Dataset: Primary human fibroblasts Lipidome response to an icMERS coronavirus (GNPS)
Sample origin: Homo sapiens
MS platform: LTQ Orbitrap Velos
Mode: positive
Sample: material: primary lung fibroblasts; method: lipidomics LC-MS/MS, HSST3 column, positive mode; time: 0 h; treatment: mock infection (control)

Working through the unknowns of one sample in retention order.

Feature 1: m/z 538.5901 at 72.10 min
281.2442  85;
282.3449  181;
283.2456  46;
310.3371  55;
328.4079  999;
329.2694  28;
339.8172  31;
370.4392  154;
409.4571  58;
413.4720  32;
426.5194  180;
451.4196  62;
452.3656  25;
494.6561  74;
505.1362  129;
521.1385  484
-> The ion is C36H76NO+. A better scan would help confirm this.

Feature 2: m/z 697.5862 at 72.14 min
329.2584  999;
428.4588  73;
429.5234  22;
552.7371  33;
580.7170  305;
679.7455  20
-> The ion is C47H78NaO2+. A better scan would help confirm this. Some main peaks are unassigned, so the spectrum may be mixed.

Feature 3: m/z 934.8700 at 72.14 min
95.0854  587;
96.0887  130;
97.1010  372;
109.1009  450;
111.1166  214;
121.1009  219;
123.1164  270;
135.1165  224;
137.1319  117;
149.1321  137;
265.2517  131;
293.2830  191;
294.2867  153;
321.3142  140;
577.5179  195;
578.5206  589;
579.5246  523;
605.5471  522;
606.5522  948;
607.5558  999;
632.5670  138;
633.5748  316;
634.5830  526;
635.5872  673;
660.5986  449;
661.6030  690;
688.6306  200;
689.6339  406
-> Ion formula probably C59H114NO6+. The selected precursor is its M+2 isotope peak.

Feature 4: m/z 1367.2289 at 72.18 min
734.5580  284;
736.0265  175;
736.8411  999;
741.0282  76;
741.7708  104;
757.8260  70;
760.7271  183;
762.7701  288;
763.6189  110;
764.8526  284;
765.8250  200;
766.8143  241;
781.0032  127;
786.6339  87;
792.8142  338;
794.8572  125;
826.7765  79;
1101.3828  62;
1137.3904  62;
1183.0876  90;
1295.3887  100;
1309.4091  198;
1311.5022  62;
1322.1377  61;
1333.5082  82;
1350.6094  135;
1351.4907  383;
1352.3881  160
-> Ion formula probably C94H160NO4+. Another ion of the same compound would help confirm this. Some main peaks are unassigned, so the spectrum may be mixed.

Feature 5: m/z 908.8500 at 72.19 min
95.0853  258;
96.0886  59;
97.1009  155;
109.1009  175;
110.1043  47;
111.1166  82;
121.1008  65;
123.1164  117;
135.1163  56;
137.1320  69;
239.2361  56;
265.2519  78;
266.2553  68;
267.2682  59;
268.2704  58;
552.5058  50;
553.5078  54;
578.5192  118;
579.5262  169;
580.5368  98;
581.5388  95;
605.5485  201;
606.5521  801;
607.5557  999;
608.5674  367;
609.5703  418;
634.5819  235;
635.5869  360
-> Low-mass fragments fit 137.1320 C10H17+, 135.1163 C10H15+, 123.1164 C9H15+, 121.1008 C9H13+, 111.1166 C8H15+, 109.1009 C8H13+, 97.1009 C7H13+, 95.0853 C7H11+.

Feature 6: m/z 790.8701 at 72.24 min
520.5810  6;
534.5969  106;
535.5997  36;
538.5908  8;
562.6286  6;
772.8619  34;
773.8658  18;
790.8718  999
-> [M+H]+ of C54H111NO; a weak lead is N,N-dioctadecyloctadecan-1-amine oxide, CCCCCCCCCCCCCCCCCC[N+]([O-])(CCCCCCCCCCCCCCCCCC)CCCCCCCCCCCCCCCCCC or something close to it.
Chance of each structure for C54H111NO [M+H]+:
- N,N-dioctadecyloctadecan-1-amine oxide, CCCCCCCCCCCCCCCCCC[N+]([O-])(CCCCCCCCCCCCCCCCCC)CCCCCCCCCCCCCCCCCC 0.60
- something else 0.40
Fragment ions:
- 790.8718 = precursor
- 772.8619 = C54H110N+ loss of H2O
- 562.6286 = C39H80N+
- 538.5908 = C36H76NO+
- 534.5969 = C37H76N+
- 520.5810 = C36H74N+

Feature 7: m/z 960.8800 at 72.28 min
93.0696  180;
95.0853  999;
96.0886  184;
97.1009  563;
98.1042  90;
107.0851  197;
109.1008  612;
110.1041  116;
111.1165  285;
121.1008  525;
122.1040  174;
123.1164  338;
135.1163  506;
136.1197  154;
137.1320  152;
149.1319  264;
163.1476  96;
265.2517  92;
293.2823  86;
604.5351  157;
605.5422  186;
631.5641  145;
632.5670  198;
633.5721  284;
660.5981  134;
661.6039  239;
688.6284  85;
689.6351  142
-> Ion formula probably C61H116NO6+.

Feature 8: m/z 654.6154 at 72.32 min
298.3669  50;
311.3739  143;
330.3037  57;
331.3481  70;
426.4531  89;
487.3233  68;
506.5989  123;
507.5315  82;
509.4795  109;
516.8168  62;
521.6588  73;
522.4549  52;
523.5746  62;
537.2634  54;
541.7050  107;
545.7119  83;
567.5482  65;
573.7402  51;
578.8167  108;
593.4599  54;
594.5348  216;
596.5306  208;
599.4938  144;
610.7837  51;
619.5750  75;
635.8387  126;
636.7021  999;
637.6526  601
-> Likely inorganic or metal-containing ion.

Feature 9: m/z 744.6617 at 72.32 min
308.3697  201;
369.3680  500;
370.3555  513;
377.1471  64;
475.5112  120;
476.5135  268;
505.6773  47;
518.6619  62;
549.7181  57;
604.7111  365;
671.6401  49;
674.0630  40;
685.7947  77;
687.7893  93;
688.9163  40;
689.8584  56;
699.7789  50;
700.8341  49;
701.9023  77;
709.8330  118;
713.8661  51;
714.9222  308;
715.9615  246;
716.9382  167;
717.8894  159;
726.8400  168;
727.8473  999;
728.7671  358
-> Ion formula probably C51H86NO2+.

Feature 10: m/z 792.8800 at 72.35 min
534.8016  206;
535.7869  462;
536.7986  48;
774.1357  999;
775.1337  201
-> Ion formula probably C54H112NO+. The selected precursor is its M+2 isotope peak.

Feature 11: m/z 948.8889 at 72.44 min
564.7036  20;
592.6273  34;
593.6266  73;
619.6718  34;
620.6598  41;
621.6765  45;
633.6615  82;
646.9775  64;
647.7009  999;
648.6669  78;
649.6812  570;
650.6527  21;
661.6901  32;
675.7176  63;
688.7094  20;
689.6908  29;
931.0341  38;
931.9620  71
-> Ion formula probably C60H118NO6+.
Fragment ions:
- 649.6812 = C44H89O2+
- 648.6669 = C43H86NO2+
- 647.7009 = C45H91O+

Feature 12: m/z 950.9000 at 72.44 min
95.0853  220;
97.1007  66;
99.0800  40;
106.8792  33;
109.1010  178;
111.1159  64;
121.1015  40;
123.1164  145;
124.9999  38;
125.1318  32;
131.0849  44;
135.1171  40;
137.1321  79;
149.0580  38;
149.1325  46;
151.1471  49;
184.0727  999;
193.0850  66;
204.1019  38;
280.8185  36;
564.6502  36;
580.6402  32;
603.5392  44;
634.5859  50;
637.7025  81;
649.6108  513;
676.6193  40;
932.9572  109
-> Low-mass fragments fit 137.1321 C10H17+, 123.1164 C9H15+, 111.1159 C8H15+, 109.1010 C8H13+, 97.1007 C7H13+, 95.0853 C7H11+.

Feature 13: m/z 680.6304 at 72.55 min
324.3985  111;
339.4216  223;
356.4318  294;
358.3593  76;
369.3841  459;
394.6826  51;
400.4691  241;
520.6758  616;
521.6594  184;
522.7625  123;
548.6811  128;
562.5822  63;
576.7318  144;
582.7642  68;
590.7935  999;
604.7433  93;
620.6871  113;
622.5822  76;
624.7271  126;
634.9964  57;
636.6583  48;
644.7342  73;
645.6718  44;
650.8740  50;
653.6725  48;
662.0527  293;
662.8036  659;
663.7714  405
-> Likely inorganic or metal-containing ion.

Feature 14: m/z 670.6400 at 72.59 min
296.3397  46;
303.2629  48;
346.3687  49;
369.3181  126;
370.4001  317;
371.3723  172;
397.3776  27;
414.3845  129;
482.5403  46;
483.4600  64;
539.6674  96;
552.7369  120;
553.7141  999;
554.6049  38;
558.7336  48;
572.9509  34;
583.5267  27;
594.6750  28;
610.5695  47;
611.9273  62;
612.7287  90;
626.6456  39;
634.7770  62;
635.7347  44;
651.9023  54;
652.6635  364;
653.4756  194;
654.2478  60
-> Likely inorganic or metal-containing ion. A better scan would help confirm this.

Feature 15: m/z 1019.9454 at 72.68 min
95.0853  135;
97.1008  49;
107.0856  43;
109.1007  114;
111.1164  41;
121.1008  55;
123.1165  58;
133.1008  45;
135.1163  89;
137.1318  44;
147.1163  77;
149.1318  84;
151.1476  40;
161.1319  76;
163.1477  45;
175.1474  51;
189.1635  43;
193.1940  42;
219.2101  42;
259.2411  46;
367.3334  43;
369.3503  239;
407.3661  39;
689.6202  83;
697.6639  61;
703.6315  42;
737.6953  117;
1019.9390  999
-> Low-mass fragments fit 163.1477 C12H19+, 161.1319 C12H17+, 151.1476 C11H19+, 149.1318 C11H17+, 147.1163 C11H15+, 137.1318 C10H17+, 135.1163 C10H15+, 133.1008 C10H13+, 123.1165 C9H15+, 121.1008 C9H13+, 111.1164 C8H15+, 109.1007 C8H13+, 107.0856 C8H11+, 97.1008 C7H13+, 95.0853 C7H11+.

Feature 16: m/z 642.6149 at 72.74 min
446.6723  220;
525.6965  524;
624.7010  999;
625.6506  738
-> Ion formula probably C43H80NO2+.

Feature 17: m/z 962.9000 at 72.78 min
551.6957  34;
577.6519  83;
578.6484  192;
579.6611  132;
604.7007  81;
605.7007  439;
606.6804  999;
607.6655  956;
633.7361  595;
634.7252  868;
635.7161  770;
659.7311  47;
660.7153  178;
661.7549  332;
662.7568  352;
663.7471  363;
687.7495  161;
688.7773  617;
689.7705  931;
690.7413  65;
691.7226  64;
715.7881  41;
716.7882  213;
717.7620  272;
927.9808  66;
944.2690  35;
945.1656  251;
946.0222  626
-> The ion is C61H118NO6+. The selected precursor is its M+2 isotope peak.

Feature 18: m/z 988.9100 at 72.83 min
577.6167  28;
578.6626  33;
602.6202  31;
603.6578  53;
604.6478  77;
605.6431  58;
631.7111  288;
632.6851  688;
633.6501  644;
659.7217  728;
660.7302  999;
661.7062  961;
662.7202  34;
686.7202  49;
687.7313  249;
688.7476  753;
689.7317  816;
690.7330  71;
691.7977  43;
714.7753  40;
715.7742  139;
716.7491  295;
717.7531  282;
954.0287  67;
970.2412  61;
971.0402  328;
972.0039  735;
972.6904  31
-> Ion formula probably C63H120NO6+. The selected precursor is its M+2 isotope peak.

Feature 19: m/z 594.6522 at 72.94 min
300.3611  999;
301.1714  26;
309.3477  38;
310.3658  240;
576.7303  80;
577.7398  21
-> The ion is C40H84NO+. A better scan would help confirm this. Some main peaks are unassigned, so the spectrum may be mixed.
